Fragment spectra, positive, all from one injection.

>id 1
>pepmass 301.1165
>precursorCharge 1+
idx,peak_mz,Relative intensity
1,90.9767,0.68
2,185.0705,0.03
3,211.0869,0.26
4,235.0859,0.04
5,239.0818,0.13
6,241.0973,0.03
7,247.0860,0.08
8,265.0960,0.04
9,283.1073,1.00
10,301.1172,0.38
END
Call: Best ion formula, uncertain: C16H17N2O4+. May be an in-source fragment. Confidence 0.60. Retention 2.2 min.
Peak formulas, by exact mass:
  211.0869 C13H11N2O+ loss of C3H6O3
  239.0818 C14H11N2O2+ loss of C2H6O2
  247.0860 C16H11N2O+ loss of 3 H2O
  283.1073 C16H15N2O3+ loss of H2O
  301.1172 C16H17N2O4+ precursor

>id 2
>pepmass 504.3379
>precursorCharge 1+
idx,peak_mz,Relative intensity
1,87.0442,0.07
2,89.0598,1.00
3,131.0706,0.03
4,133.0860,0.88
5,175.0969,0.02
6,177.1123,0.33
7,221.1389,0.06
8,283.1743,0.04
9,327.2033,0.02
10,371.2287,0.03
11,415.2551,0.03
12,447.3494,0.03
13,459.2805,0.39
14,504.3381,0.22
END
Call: [M+NH4]+ of C22H46O11; best candidate, uncertain: CCOCCOCCOCCOCCOCCOCCOCCOCCOCCOCCO. Likely class: Organooxygen compounds. Confidence 0.64. Retention 2.2 min.
Ranked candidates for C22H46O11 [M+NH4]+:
  CCOCCOCCOCCOCCOCCOCCOCCOCCOCCOCCO 0.64
  OCCOCCOCCOCCOCCCCOCCOCCOCCOCCOCCO 0.03
  none of these 0.33
Peak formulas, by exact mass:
  87.0442 C4H7O2+
  89.0598 C4H9O2+
  133.0860 C6H13O3+
  177.1123 C8H17O4+
  221.1389 C10H21O5+
  459.2805 C20H43O11+ loss of C2H7N
  504.3381 C22H50NO11+ precursor

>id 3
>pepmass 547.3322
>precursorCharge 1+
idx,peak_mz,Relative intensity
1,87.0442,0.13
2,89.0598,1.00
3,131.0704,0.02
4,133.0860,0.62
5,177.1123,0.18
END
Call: [M+H]+ of C24H50O13, probably dodecaethylene glycol, OCCOCCOCCOCCOCCOCCOCCOCCOCCOCCOCCOCCO. Likely class: Organooxygen compounds. Confidence 0.84. Retention 2.4 min.
Ranked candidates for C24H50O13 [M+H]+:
  dodecaethylene glycol, OCCOCCOCCOCCOCCOCCOCCOCCOCCOCCOCCOCCO 0.84
  none of these 0.16
Peak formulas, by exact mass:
  87.0442 C4H7O2+
  89.0598 C4H9O2+ from *CCOCCO
  133.0860 C6H13O3+ from *CCOCCOCCO
  177.1123 C8H17O4+ from *CCOCCOCCOCCO

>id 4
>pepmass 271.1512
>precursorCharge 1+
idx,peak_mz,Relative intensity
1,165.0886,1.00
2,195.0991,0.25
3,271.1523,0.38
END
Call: Best ion formula, uncertain: C12H24NaO5+. This ion alone may not settle the call. Confidence 0.52. Retention 2.3 min.
Peak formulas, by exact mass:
  165.0886 C8H14NaO2+
  195.0991 C9H16NaO3+ loss of C3H8O2
  271.1523 C12H24NaO5+ precursor

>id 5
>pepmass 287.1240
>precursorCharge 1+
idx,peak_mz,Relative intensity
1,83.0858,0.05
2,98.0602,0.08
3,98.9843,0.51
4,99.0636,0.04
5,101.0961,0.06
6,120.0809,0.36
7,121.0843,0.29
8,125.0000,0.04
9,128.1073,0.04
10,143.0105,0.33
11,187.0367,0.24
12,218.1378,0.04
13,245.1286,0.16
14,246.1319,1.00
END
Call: Low-mass fragments fit 120.0809 C8H10N+, 98.0602 C5H8NO+, 83.0858 C6H11+. Possible markers: 120.0809 (phenylalanine immonium). Retention 2.4 min.

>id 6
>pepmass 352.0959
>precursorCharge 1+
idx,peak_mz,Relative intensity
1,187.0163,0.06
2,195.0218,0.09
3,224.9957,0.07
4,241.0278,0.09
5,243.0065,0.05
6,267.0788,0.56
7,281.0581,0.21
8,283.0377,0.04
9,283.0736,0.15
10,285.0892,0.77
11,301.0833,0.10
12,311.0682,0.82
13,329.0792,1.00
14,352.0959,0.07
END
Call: Probably not a sample metabolite as such: iron adduct ion, FeC14H22N3O4+. Confidence 0.89. Retention 2.2 min.

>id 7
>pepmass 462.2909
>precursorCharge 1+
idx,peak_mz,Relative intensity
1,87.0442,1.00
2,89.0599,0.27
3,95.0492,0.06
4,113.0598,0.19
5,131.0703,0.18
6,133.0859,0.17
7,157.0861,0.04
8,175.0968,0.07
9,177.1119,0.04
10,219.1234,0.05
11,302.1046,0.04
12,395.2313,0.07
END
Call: C19H44NO11+; most likely C19H40O11 as [M+NH4]+. No structure assigned. Confidence 0.72. Retention 2.2 min.
Ranked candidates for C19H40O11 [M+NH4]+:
  OCCOCCOCCOCCOCCOCCOCCOCCOCCOCO 0.34
  COC(O)COCCOCCOCCOCCOCCOCCOCCOCCO 0.10
  none of these 0.56
Peak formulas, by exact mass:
  87.0442 C4H7O2+
  89.0599 C4H9O2+
  95.0492 C6H7O+
  113.0598 C6H9O2+
  131.0703 C6H11O3+
  133.0859 C6H13O3+
  157.0861 C8H13O3+
  175.0968 C8H15O4+
  177.1119 C8H17O4+
  219.1234 C10H19O5+

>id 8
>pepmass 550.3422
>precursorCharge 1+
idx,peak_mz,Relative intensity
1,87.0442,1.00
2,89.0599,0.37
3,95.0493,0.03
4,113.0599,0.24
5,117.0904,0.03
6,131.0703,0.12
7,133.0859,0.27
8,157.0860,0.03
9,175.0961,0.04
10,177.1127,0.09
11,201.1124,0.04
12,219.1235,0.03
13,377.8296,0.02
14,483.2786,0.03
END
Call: C23H52NO13+; most likely C23H48O13 as [M+NH4]+. No structure assigned. Confidence 0.74. Retention 2.4 min.
Ranked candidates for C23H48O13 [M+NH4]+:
  COC(O)COCCOCCOCCOCCOCCOCCOCCOCCOCCOCCO 0.18
  OCCOCCOCCOCC(COCCOCCO)(COCCOCCO)COCCOCCO 0.04
  none of these 0.78
Peak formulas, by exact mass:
  87.0442 C4H7O2+
  89.0599 C4H9O2+
  113.0599 C6H9O2+
  131.0703 C6H11O3+
  133.0859 C6H13O3+
  175.0961 C8H15O4+
  177.1127 C8H17O4+

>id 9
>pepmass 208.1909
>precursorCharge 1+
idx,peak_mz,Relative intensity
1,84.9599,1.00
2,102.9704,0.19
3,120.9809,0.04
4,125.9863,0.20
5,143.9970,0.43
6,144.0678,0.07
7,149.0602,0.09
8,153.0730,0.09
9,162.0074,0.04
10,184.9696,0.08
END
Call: Best ion formula, uncertain: C10H26NO3+. The call may need more than this one scan. Much of the strong signal is not assigned to this ion. Retention 2.5 min.

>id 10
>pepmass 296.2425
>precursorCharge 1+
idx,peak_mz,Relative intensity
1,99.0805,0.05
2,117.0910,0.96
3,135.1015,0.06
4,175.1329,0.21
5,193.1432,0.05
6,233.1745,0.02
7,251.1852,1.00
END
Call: [M+NH4]+ of C14H30O5; best candidate, uncertain: CCOCC(C)OCC(C)OCC(C)OCC(C)O. Likely class: Organooxygen compounds. Confidence 0.62. Retention 2.4 min.
Ranked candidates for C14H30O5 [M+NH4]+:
  CCOCC(C)OCC(C)OCC(C)OCC(C)O 0.62
  2-[2-[2-(2-ethoxypropoxy)propoxy]propoxy]propan-1-ol, CCOC(C)COC(C)COC(C)COC(C)CO 0.06
  none of these 0.32
Peak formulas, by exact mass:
  99.0805 C6H11O+
  117.0910 C6H13O2+
  135.1015 C6H15O3+
  193.1432 C9H21O4+
  251.1852 C12H27O5+ loss of C2H7N

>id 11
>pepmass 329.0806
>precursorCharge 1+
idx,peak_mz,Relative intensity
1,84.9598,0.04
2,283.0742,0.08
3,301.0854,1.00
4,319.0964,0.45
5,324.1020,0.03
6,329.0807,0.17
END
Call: Best ion formula, uncertain: C21H13O4+. Confidence 0.63. Retention 2.5 min.
Peak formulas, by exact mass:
  283.0742 C20H11O2+ loss of CH2O2
  301.0854 C20H13O3+ loss of CO
  329.0807 C21H13O4+ precursor

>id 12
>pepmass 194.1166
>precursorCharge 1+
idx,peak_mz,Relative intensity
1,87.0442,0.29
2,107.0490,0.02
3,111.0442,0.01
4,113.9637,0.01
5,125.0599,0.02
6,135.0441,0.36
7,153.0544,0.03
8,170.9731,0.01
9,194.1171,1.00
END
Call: Best ion formula, uncertain: C11H16NO2+. A better scan would help confirm this. Confidence 0.86. Retention 2.2 min.
Peak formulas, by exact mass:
  87.0442 C4H7O2+
  107.0490 C7H7O+ loss of C4H9NO
  125.0599 C7H9O2+ loss of C4H7N
  135.0441 C8H7O2+ loss of C3H9N
  194.1171 C11H16NO2+ precursor

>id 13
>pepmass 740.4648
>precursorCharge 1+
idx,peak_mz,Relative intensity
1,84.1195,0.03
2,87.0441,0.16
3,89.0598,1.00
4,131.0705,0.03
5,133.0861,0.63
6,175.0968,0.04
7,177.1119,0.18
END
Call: [M+NH4]+ of C32H66O17, probably HO-PEG16-OH, OCCOCCOCCOCCOCCOCCOCCOCCOCCOCCOCCOCCOCCOCCOCCOCCO. Confidence 0.84. Retention 2.7 min.
Ranked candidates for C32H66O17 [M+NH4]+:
  HO-PEG16-OH, OCCOCCOCCOCCOCCOCCOCCOCCOCCOCCOCCOCCOCCOCCOCCOCCO 0.84
  none of these 0.16
Peak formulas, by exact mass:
  87.0441 C4H7O2+
  89.0598 C4H9O2+ from *CCOCCO
  133.0861 C6H13O3+ from *CCOCCOCCO
  177.1119 C8H17O4+ from *CCOCCOCCOCCO

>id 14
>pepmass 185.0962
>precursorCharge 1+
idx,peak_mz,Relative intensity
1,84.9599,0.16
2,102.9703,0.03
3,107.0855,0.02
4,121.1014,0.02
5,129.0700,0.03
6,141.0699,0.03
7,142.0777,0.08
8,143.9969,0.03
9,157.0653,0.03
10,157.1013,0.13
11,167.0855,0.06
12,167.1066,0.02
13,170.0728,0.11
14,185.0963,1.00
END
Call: The ion is C13H13O+. Confidence 0.92. Retention 2.6 min.
Peak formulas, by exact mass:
  129.0700 C10H9+ loss of C3H4O
  141.0699 C11H9+ loss of C2H4O
  142.0777 C11H10+•
  157.0653 C11H9O+ loss of C2H4
  157.1013 C12H13+ loss of CO
  167.0855 C13H11+ loss of H2O
  170.0728 C12H10O+•
  185.0963 C13H13O+ precursor

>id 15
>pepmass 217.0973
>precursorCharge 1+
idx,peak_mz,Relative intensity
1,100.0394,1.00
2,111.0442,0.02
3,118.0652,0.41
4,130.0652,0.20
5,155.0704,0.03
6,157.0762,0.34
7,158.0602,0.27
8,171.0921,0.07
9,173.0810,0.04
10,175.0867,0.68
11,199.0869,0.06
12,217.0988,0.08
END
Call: [M+H]+ of C12H12N2O2, probably N-Acetyl-beta-oxotryptamine, CC(=O)NCC(=O)c1c[nH]c2ccccc12. Likely class: Indoles and derivatives. Confidence 0.70. Retention 2.5 min.
Ranked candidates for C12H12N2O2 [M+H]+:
  N-Acetyl-beta-oxotryptamine, CC(=O)NCC(=O)c1c[nH]c2ccccc12 0.70
  N-[(1S)-1-(1H-indol-3-yl)-2-oxoethyl]acetamide, CC(=O)NC(C=O)c1c[nH]c2ccccc12 0.04
  none of these 0.26
Peak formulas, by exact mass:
  100.0394 C4H6NO2+ from *C(=O)CNC(C)=O
  118.0652 C8H8N+ from *c1c[nH]c2ccccc12
  130.0652 C9H8N+ indolylmethyl (quinolinium)
  157.0762 C10H9N2+ loss of C2H4O2
  158.0602 C10H8NO+ from *CC(=O)c1c[nH]c2ccccc12
  171.0921 C11H11N2+ loss of CH2O2
  175.0867 C10H11N2O+ loss of C2H2O
  199.0869 C12H11N2O+ loss of H2O
  217.0988 C12H13N2O2+ precursor

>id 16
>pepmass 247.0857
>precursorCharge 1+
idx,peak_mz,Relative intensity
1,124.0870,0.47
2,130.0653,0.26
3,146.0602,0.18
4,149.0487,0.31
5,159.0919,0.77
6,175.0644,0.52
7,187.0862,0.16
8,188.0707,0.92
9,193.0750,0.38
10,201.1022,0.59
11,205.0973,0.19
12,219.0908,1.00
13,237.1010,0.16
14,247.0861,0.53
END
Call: Probably not a sample metabolite as such: calcium adduct ion, CaC10H18NO2Na+. Confidence 0.62. Retention 2.5 min.

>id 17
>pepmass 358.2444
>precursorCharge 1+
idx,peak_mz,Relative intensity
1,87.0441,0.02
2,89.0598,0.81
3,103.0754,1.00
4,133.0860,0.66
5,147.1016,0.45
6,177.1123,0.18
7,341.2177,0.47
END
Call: [M+NH4]+ of C15H32O8, probably COCCOCCOCCOCCOCCOCCOCCO. Likely class: Organooxygen compounds. Confidence 0.76. Retention 2.2 min.
Ranked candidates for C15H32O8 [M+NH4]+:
  COCCOCCOCCOCCOCCOCCOCCO 0.76
  none of these 0.24
Peak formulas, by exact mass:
  89.0598 C4H9O2+
  103.0754 C5H11O2+ from *CCOCCOC
  133.0860 C6H13O3+
  147.1016 C7H15O3+ from *CCOCCOCCOC
  177.1123 C8H17O4+
  341.2177 C15H33O8+ loss of NH3

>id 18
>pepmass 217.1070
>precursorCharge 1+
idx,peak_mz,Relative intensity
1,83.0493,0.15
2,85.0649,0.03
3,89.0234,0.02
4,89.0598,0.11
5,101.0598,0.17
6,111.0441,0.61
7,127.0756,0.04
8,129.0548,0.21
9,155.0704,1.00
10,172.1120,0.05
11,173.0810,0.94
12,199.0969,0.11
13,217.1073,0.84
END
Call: [M+H]+ of C10H16O5; a weak lead is Lactone G (AA-DEG), O=C1CCCCC(=O)OCCOCCO1 or something close to it. Confidence 0.62. Retention 2.3 min.
Ranked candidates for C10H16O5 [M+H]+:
  Lactone G (AA-DEG), O=C1CCCCC(=O)OCCOCCO1 0.39
  none of these 0.61
Peak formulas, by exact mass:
  83.0493 C5H7O+
  89.0598 C4H9O2+
  101.0598 C5H9O2+
  111.0441 C6H7O2+
  127.0756 C7H11O2+ loss of C3H6O3
  129.0548 C6H9O3+ loss of C4H8O2
  155.0704 C8H11O3+ loss of C2H6O2
  173.0810 C8H13O4+ loss of C2H4O
  199.0969 C10H15O4+ loss of H2O
  217.1073 C10H17O5+ precursor

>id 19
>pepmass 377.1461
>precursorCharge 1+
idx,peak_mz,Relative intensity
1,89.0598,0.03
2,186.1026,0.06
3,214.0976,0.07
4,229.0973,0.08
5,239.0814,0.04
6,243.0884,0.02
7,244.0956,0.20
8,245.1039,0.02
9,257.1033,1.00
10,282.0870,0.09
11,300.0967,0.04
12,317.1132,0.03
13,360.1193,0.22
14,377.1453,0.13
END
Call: [M+H]+ of C17H20N4O6, probably Riboflavin, Cc1cc2nc3c(=O)[nH]c(=O)nc-3n(CC(O)C(O)C(O)CO)c2cc1C. Confidence 0.81. Retention 2.6 min.
Ranked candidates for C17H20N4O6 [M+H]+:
  Riboflavin, Cc1cc2nc3c(=O)[nH]c(=O)nc-3n(CC(O)C(O)C(O)CO)c2cc1C 0.81
  none of these 0.19
Peak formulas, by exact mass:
  186.1026 C11H12N3+
  214.0976 C12H12N3O+
  229.0973 C13H13N2O2+
  239.0814 C14H11N2O2+
  282.0870 C15H12N3O3+ loss of C2H9NO3
  300.0967 C15H14N3O4+ loss of C2H7NO2
  360.1193 C17H18N3O6+ loss of NH3
  377.1453 C17H21N4O6+ precursor

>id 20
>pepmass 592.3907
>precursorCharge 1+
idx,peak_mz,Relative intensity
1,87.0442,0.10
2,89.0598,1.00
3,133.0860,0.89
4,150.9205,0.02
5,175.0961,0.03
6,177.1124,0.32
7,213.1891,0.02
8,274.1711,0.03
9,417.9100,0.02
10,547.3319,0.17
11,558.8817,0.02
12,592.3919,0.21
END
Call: C26H58NO13+; most likely C26H54O13 as [M+NH4]+. No structure assigned. Likely class: Organooxygen compounds. Confidence 0.76. Retention 2.4 min.
Ranked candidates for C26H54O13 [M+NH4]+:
  CCOCCOCCOCCOCCOCCOCCOCCOCCOCCOCCOCCOCCO 0.43
  OCCOCCOCCOCCOCCOCCCCOCCOCCOCCOCCOCCOCCO 0.05
  none of these 0.52
Peak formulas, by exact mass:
  87.0442 C4H7O2+
  89.0598 C4H9O2+
  133.0860 C6H13O3+
  177.1124 C8H17O4+
  547.3319 C24H51O13+ loss of C2H7N
  592.3919 C26H58NO13+ precursor

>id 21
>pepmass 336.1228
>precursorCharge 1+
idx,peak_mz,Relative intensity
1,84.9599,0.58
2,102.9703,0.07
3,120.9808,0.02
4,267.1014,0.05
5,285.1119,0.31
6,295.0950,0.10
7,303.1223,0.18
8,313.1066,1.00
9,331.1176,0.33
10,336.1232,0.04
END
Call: Probably not a sample metabolite as such: calcium adduct ion, CaC14H22N3O4+. Confidence 0.66. Retention 2.2 min.

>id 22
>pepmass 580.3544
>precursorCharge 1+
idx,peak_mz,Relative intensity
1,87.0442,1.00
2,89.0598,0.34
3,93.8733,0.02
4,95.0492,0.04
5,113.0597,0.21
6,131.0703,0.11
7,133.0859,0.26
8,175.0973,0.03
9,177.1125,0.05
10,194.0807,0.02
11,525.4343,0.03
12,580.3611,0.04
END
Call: Best ion formula, uncertain: C24H54NO14+. Confidence 0.66. Retention 2.3 min.
Ranked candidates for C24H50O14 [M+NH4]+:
  OCCOCCOCCOCCOCCOCCOCCOCCOCCOCCOCCOCCOO 0.20
  OCCOCCOCCOCCOCCOCCOOCCOCCOCCOCCOCCOCCO 0.04
  none of these 0.76
Peak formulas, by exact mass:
  87.0442 C4H7O2+
  89.0598 C4H9O2+
  113.0597 C6H9O2+
  131.0703 C6H11O3+
  133.0859 C6H13O3+
  177.1125 C8H17O4+
  580.3611 C24H54NO14+ precursor

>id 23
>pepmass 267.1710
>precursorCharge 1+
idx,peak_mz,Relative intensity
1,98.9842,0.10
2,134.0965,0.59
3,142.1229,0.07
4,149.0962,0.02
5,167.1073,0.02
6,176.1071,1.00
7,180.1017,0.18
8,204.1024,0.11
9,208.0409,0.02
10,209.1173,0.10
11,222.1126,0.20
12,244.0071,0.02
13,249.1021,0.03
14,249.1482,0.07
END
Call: Best ion formula, uncertain: C14H23N2O3+. Confidence 0.79. Retention 2.6 min.
Peak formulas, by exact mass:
  134.0965 C9H12N+
  142.1229 C8H16NO+
  176.1071 C11H14NO+ loss of C3H9NO2
  180.1017 C10H14NO2+ loss of C4H9NO
  204.1024 C12H14NO2+ loss of C2H9NO
  209.1173 C12H17O3+ loss of C2H6N2
  222.1126 C12H16NO3+ loss of C2H7N

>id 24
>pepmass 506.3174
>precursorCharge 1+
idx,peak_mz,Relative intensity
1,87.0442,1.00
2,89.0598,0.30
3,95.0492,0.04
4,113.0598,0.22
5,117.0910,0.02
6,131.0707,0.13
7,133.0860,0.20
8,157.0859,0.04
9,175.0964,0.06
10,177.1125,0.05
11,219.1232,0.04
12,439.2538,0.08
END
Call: Best ion formula, uncertain: C21H48NO12+. Confidence 0.69. Retention 2.3 min.
Ranked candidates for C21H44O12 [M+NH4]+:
  OCCOCCOCC(COCCOCCO)(COCCOCCO)COCCOCCO 0.10
  COC(O)COCCOCCOCCOCCOCCOCCOCCOCCOCCO 0.05
  none of these 0.85
Peak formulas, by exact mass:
  87.0442 C4H7O2+
  89.0598 C4H9O2+
  95.0492 C6H7O+
  113.0598 C6H9O2+
  131.0707 C6H11O3+
  133.0860 C6H13O3+
  157.0859 C8H13O3+
  175.0964 C8H15O4+
  177.1125 C8H17O4+
  219.1232 C10H19O5+
  439.2538 C20H39O10+ loss of CH9NO2

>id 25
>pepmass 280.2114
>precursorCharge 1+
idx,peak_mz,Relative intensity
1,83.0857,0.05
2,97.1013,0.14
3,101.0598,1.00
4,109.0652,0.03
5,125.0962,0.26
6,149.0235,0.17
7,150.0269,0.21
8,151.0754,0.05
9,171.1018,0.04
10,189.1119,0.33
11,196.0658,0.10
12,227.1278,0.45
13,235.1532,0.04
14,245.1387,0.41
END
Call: Best ion formula, uncertain: C13H30NO5+. Retention 2.6 min.

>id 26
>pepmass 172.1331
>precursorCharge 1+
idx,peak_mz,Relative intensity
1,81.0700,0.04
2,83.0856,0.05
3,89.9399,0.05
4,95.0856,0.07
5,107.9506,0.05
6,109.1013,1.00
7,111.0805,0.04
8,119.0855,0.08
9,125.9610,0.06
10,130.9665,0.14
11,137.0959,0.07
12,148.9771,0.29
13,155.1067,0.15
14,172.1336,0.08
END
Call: C9H18NO2+; most likely C9H14O2 as [M+NH4]+. No structure assigned. Confidence 0.81. Retention 2.3 min.
Peak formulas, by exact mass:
  81.0700 C6H9+ loss of C3H9NO2
  83.0856 C6H11+ loss of C3H7NO2
  95.0856 C7H11+ loss of C2H7NO2
  109.1013 C8H13+ loss of CH5NO2
  111.0805 C7H11O+ loss of C2H7NO
  119.0855 C9H11+ loss of 2 H2O + NH3
  137.0959 C9H13O+ loss of H2O + NH3
  155.1067 C9H15O2+ loss of NH3
  172.1336 C9H18NO2+ precursor

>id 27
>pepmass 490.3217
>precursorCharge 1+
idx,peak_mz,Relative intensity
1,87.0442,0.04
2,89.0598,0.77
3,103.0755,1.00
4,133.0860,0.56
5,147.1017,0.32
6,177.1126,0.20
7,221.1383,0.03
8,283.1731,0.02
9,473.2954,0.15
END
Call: [M+NH4]+ of C21H44O11, probably COCCOCCOCCOCCOCCOCCOCCOCCOCCOCCO. Likely class: Organooxygen compounds. Confidence 0.75. Retention 2.5 min.
Ranked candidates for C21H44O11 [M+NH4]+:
  COCCOCCOCCOCCOCCOCCOCCOCCOCCOCCO 0.75
  none of these 0.25
Peak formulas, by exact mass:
  87.0442 C4H7O2+
  89.0598 C4H9O2+
  103.0755 C5H11O2+ from *CCOCCOC
  133.0860 C6H13O3+
  147.1017 C7H15O3+ from *CCOCCOCCOC
  177.1126 C8H17O4+
  473.2954 C21H45O11+ loss of NH3

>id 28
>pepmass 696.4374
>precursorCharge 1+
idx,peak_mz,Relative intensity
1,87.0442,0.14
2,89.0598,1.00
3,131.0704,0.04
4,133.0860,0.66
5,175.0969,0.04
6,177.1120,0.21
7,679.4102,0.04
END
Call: [M+NH4]+ of C30H62O16, probably HO-PEG15-OH, OCCOCCOCCOCCOCCOCCOCCOCCOCCOCCOCCOCCOCCOCCOCCO. Likely class: Organooxygen compounds. Confidence 0.89. Retention 2.6 min.
Ranked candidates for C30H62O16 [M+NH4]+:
  HO-PEG15-OH, OCCOCCOCCOCCOCCOCCOCCOCCOCCOCCOCCOCCOCCOCCOCCO 0.89
  none of these 0.11
Peak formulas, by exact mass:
  87.0442 C4H7O2+
  89.0598 C4H9O2+ from *CCOCCO
  131.0704 C6H11O3+
  133.0860 C6H13O3+ from *CCOCCOCCO
  175.0969 C8H15O4+
  177.1120 C8H17O4+ from *CCOCCOCCOCCO
  679.4102 C30H63O16+ loss of NH3

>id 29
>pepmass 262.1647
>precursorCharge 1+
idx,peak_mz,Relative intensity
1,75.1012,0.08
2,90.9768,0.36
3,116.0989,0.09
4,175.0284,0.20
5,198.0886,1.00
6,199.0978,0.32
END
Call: Best ion formula, uncertain: C12H24NO5+. A better scan would help confirm this. Confidence 0.84. Retention 2.4 min.
Peak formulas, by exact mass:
  198.0886 C10H14O4+•

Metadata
Organism: Amycolatopsis
Instrument: Q-Exactive
Study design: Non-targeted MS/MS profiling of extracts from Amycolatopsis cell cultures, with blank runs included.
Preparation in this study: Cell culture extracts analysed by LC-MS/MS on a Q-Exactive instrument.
Method: Q-Exactive LC-MS/MS
Material: cell culture extract
Data set: Amycolatopsis Extracts
